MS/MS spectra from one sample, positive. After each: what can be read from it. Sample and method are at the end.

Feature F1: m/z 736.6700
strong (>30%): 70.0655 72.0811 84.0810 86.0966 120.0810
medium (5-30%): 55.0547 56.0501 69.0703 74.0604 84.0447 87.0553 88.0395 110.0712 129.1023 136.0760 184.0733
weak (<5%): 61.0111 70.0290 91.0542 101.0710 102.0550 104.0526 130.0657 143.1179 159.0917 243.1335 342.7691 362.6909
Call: By mass alone: 136.0760 C8H10NO+, 129.1023 C6H13N2O+, 120.0810 C8H10N+, 110.0712 C5H8N3+, 88.0395 C3H6NO2+, 87.0553 C3H7N2O+, 86.0966 C5H12N+, 84.0810 C5H10N+, 84.0447 C4H6NO+, 74.0604 C3H8NO+, 72.0811 C4H10N+, 70.0655 C4H8N+, 69.0703 C5H9+, 56.0501 C3H6N+, 55.0547 C4H7+. Retention 4.8 min.

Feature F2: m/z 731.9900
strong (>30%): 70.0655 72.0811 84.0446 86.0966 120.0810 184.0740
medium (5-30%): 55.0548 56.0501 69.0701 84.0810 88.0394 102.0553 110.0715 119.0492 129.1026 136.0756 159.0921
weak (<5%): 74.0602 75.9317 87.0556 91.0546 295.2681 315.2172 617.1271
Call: By mass alone: 159.0921 C10H11N2+, 136.0756 C8H10NO+, 129.1026 C6H13N2O+, 120.0810 C8H10N+, 110.0715 C5H8N3+, 102.0553 C4H8NO2+, 88.0394 C3H6NO2+, 86.0966 C5H12N+, 84.0810 C5H10N+, 84.0446 C4H6NO+, 72.0811 C4H10N+, 70.0655 C4H8N+, 69.0701 C5H9+, 56.0501 C3H6N+, 55.0548 C4H7+. Retention 4.8 min.

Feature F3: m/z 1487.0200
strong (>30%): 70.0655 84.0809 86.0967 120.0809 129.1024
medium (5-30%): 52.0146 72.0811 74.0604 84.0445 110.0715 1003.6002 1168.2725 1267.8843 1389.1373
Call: By mass alone: 129.1024 C6H13N2O+, 120.0809 C8H10N+, 110.0715 C5H8N3+, 86.0967 C5H12N+, 84.0809 C5H10N+, 84.0445 C4H6NO+, 74.0604 C3H8NO+, 72.0811 C4H10N+, 70.0655 C4H8N+. Retention 4.7 min.

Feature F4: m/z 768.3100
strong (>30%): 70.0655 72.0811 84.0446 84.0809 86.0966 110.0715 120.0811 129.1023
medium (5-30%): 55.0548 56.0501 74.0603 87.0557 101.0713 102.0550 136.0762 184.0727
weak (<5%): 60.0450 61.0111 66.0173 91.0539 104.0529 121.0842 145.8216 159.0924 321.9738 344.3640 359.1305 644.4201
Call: By mass alone: 136.0762 C8H10NO+, 129.1023 C6H13N2O+, 120.0811 C8H10N+, 110.0715 C5H8N3+, 102.0550 C4H8NO2+, 101.0713 C4H9N2O+, 87.0557 C3H7N2O+, 86.0966 C5H12N+, 84.0809 C5H10N+, 84.0446 C4H6NO+, 74.0603 C3H8NO+, 72.0811 C4H10N+, 70.0655 C4H8N+, 56.0501 C3H6N+, 55.0548 C4H7+. Retention 4.6 min.

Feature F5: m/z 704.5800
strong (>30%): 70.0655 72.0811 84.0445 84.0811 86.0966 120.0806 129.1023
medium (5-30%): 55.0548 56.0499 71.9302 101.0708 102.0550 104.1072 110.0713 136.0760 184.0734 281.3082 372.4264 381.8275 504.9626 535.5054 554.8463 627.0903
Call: By mass alone: 136.0760 C8H10NO+, 129.1023 C6H13N2O+, 120.0806 C8H10N+, 110.0713 C5H8N3+, 104.1072 C5H14NO+, 102.0550 C4H8NO2+, 101.0708 C4H9N2O+, 86.0966 C5H12N+, 84.0811 C5H10N+, 84.0445 C4H6NO+, 72.0811 C4H10N+, 70.0655 C4H8N+, 56.0499 C3H6N+, 55.0548 C4H7+. Retention 4.6 min.

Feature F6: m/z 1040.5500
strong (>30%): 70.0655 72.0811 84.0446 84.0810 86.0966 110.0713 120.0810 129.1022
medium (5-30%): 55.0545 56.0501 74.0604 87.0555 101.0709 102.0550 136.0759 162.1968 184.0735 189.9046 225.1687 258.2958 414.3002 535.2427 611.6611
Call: By mass alone: 136.0759 C8H10NO+, 129.1022 C6H13N2O+, 120.0810 C8H10N+, 110.0713 C5H8N3+, 102.0550 C4H8NO2+, 101.0709 C4H9N2O+, 87.0555 C3H7N2O+, 86.0966 C5H12N+, 84.0810 C5H10N+, 84.0446 C4H6NO+, 74.0604 C3H8NO+, 72.0811 C4H10N+, 70.0655 C4H8N+, 56.0501 C3H6N+, 55.0545 C4H7+. Retention 4.5 min.

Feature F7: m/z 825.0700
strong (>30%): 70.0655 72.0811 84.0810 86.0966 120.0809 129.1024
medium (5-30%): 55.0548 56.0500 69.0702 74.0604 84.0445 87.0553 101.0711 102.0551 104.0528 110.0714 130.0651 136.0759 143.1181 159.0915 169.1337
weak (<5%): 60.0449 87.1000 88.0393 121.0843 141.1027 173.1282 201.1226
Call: By mass alone: 169.1337 C9H17N2O+, 159.0915 C10H11N2+, 143.1181 C7H15N2O+, 136.0759 C8H10NO+, 130.0651 C9H8N+, 129.1024 C6H13N2O+, 120.0809 C8H10N+, 110.0714 C5H8N3+, 102.0551 C4H8NO2+, 101.0711 C4H9N2O+, 87.0553 C3H7N2O+, 86.0966 C5H12N+, 84.0810 C5H10N+, 84.0445 C4H6NO+, 74.0604 C3H8NO+, 72.0811 C4H10N+, 70.0655 C4H8N+, 69.0702 C5H9+, 56.0500 C3H6N+, 55.0548 C4H7+. Retention 4.8 min.

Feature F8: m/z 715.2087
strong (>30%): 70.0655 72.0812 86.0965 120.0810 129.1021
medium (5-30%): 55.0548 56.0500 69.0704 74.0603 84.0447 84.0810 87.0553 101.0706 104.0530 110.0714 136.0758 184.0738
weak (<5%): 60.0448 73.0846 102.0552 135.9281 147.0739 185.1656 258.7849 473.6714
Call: By mass alone: 136.0758 C8H10NO+, 129.1021 C6H13N2O+, 120.0810 C8H10N+, 110.0714 C5H8N3+, 101.0706 C4H9N2O+, 87.0553 C3H7N2O+, 86.0965 C5H12N+, 84.0810 C5H10N+, 84.0447 C4H6NO+, 74.0603 C3H8NO+, 72.0812 C4H10N+, 70.0655 C4H8N+, 69.0704 C5H9+, 56.0500 C3H6N+, 55.0548 C4H7+. Retention 4.8 min.

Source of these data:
Sample origin: Mus musculus
Mass spectrometer: Q Exactive
Preparation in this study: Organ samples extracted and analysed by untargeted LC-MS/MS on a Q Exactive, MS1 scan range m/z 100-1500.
This injection: sex: female
Title: ABX 3D Mouse Plates 22-28
